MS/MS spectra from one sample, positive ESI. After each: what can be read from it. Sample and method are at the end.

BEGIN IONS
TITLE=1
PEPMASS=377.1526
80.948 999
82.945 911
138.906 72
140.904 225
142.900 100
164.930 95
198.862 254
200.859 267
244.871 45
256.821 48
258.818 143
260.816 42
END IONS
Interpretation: The ion is C13H26N2NaO9+. Another ion of the same compound would help confirm this. Some main peaks are unassigned, so the spectrum may be mixed. Retention 0.6 min.

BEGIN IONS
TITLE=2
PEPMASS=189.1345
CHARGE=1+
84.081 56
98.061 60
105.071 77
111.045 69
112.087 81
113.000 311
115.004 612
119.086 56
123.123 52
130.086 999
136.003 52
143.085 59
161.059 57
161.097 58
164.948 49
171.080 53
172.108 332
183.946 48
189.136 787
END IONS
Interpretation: C7H17N4O2+; most likely C7H16N4O2 as [M+H]+. No structure assigned. Class: Carboxylic acids and derivatives. Retention 0.6 min.
Peak formulas, by exact mass: m/z 84.081 C5H10N+ | m/z 98.061 C5H8NO+ | m/z 112.087 C5H10N3+ | m/z 130.086 C6H12NO2+ | m/z 172.108 C7H14N3O2+ | m/z 189.136 C7H17N4O2+ (precursor)

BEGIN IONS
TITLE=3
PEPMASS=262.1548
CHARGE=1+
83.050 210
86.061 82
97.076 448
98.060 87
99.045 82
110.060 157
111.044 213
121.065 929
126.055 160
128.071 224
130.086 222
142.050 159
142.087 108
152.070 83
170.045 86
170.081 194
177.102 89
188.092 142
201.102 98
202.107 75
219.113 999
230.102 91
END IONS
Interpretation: Small ions: 142.087 C7H12NO2+, 130.086 C6H12NO2+, 128.071 C6H10NO2+, 126.055 C6H8NO2+, 121.065 C8H9O+, 111.044 C6H7O2+, 110.060 C6H8NO+, 99.045 C5H7O2+, 98.060 C5H8NO+, 97.076 C5H9N2+, 83.050 C5H7O+. Retention 2.1 min.

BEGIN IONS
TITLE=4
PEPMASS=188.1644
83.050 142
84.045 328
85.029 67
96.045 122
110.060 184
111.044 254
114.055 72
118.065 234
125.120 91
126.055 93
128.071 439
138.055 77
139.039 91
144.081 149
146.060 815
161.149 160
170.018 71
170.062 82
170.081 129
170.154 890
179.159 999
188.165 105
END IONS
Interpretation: C10H22NO2+; most likely C10H21NO2 as [M+H]+. No structure assigned. Some main peaks are unassigned, so the spectrum may be mixed. Retention 2.2 min.

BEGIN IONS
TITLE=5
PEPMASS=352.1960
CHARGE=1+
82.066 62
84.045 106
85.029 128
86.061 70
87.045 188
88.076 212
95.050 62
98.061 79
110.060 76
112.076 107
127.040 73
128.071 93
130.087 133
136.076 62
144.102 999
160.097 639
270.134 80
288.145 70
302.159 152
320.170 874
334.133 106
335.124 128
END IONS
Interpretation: Neutral losses: CH4O to 320.170. Small ions: 144.102 C7H14NO2+, 136.076 C8H10NO+, 130.087 C6H12NO2+, 128.071 C6H10NO2+, 127.040 C6H7O3+, 112.076 C6H10NO+, 110.060 C6H8NO+, 98.061 C5H8NO+, 95.050 C6H7O+, 88.076 C4H10NO+, 87.045 C4H7O2+, 86.061 C4H8NO+, 85.029 C4H5O2+, 84.045 C4H6NO+, 82.066 C5H8N+. Retention 2.6 min.

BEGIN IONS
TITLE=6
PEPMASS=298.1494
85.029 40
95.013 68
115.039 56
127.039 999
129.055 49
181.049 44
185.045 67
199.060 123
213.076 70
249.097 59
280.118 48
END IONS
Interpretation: Small ions: 115.039 C5H7O3+, 95.013 C5H3O2+. Retention 2.7 min.

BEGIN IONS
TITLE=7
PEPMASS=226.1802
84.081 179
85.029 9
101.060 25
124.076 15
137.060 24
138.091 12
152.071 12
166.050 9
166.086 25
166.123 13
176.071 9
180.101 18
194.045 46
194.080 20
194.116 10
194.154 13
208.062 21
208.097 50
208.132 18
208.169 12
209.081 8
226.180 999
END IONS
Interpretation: Best ion formula, uncertain: C13H24NO2+. Retention 2.9 min.

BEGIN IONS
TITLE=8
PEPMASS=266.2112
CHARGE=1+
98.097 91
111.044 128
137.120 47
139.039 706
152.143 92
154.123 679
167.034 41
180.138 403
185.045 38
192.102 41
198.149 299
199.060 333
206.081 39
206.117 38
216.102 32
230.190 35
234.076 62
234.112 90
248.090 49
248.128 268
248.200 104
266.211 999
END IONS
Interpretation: The ion is C16H28NO2+. Retention 3.4 min.
Peak formulas, by exact mass: m/z 98.097 C6H12N+ | m/z 111.044 C6H7O2+ | m/z 152.143 C10H18N+ | m/z 154.123 C9H16NO+ | m/z 180.138 C11H18NO+ | m/z 198.149 C11H20NO2+ | m/z 266.211 C16H28NO2+ (precursor)

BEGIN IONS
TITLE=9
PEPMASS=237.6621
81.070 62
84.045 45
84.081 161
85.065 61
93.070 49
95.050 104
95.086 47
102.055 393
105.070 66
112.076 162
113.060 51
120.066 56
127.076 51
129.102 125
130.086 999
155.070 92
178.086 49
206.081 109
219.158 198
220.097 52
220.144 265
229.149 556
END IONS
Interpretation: No confident match or formula. Retention 3.5 min.

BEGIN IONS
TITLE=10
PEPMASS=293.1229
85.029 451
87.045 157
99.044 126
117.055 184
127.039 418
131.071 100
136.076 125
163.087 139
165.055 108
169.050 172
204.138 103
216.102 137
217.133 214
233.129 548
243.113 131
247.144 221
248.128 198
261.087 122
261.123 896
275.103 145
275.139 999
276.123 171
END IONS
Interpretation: Best ion formula, uncertain: C12H21O8+. The call may need more than this one scan. Retention 3.5 min.

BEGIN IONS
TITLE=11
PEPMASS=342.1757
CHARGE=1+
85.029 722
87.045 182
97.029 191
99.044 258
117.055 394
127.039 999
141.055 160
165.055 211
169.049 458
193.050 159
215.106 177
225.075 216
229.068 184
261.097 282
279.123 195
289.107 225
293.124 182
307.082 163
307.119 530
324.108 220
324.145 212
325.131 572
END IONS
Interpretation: Best ion formula, uncertain: C13H28NO9+. The call may need more than this one scan. Retention 3.5 min.
Possible structures for C13H24O9 [M+NH4]+ (probability): COC(=O)COCCOCCOCCOCCOCC(=O)O, p=0.26 | none of these, p=0.74
Peak formulas, by exact mass: m/z 85.029 C4H5O2+ | m/z 87.045 C4H7O2+ | m/z 97.029 C5H5O2+ | m/z 99.044 C5H7O2+ | m/z 117.055 C5H9O3+ | m/z 127.039 C6H7O3+ | m/z 141.055 C7H9O3+ | m/z 165.055 C9H9O3+ | m/z 169.049 C8H9O4+ | m/z 261.097 C11H17O7+ | m/z 293.124 C12H21O8+

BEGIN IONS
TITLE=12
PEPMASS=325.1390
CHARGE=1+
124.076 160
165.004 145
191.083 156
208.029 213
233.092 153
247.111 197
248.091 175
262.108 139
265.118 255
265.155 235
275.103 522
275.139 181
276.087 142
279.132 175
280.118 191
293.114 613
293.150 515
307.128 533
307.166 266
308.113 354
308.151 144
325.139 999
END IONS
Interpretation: Likely Quinoxalinedione + 2Methyl +, Cc1cc2[nH]c(=O)c(=O)n(CC(O)C(O)C(O)CO)c2cc1C or a close isomer (C15H20N2O6, [M+H]+). A better scan would help confirm this. Retention 3.8 min.
Possible structures for C15H20N2O6 [M+H]+ (probability): Quinoxalinedione + 2Methyl +, Cc1cc2[nH]c(=O)c(=O)n(CC(O)C(O)C(O)CO)c2cc1C, p=0.25 | none of these, p=0.75
Peak formulas, by exact mass: m/z 124.076 C7H10NO+ | m/z 191.083 C10H11N2O2+ | m/z 233.092 C12H13N2O3+ | m/z 262.108 C14H16NO4+ | m/z 265.118 C13H17N2O4+ | m/z 275.103 C14H15N2O4+ | m/z 276.087 C14H14NO5+ | m/z 280.118 C14H18NO5+ | m/z 293.114 C14H17N2O5+ | m/z 308.113 C15H18NO6+ | m/z 325.139 C15H21N2O6+ (precursor)

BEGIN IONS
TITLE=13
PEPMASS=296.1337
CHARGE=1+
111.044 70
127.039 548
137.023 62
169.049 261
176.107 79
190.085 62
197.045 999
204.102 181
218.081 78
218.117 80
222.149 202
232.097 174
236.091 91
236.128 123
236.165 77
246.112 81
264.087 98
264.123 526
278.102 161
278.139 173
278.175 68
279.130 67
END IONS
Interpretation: C11H22NO8+; most likely C11H18O8 as [M+NH4]+. No structure assigned. Retention 3.8 min.
Peak formulas, by exact mass: m/z 111.044 C6H7O2+ | m/z 127.039 C6H7O3+ | m/z 137.023 C7H5O3+ | m/z 169.049 C8H9O4+ | m/z 197.045 C9H9O5+

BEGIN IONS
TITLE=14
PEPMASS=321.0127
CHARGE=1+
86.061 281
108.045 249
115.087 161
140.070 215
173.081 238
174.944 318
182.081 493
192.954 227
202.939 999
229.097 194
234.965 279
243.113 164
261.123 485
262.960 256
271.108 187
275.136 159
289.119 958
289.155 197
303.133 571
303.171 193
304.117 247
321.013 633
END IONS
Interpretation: Small ions: 115.087 C5H11N2O+, 108.045 C6H6NO+, 86.061 C4H8NO+. Retention 3.9 min.

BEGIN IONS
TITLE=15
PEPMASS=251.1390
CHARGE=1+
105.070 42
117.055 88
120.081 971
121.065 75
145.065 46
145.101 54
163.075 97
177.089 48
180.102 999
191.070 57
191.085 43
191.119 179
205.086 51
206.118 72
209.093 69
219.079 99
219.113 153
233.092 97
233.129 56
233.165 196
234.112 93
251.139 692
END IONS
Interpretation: [M+H]+ of C13H18N2O3; a weak lead is COC(=O)C(Cc1ccccc1)NC(=O)C(C)N or something close to it. Class: Carboxylic acids and derivatives. Retention 3.9 min.
Possible structures for C13H18N2O3 [M+H]+ (probability): COC(=O)C(Cc1ccccc1)NC(=O)C(C)N, p=0.61 | none of these, p=0.39
Peak formulas, by exact mass: m/z 105.070 C8H9+ | m/z 117.055 C5H9O3+ | m/z 120.081 C8H10N+ | m/z 121.065 C8H9O+ | m/z 145.065 C10H9O+ | m/z 145.101 C11H13+ | m/z 163.075 C10H11O2+ | m/z 180.102 C10H14NO2+ | m/z 191.119 C11H15N2O+ | m/z 205.086 C12H13O3+ | m/z 206.118 C12H16NO2+ | m/z 209.093 C10H13N2O3+ | m/z 219.113 C12H15N2O2+ | m/z 233.129 C13H17N2O2+ | m/z 251.139 C13H19N2O3+ (precursor)

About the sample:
Source given for the study: environmental samples
MS platform: Q Exactive
Preparation in this study: Seawater dissolved organic matter extracted by solid-phase extraction on PPL cartridges; analysed by LC-MS on a Q Exactive.
Run details: material: seawater dissolved organic matter; extract: solid-phase extraction, PPL cartridge; setting: California Current Ecosystem, open ocean
Data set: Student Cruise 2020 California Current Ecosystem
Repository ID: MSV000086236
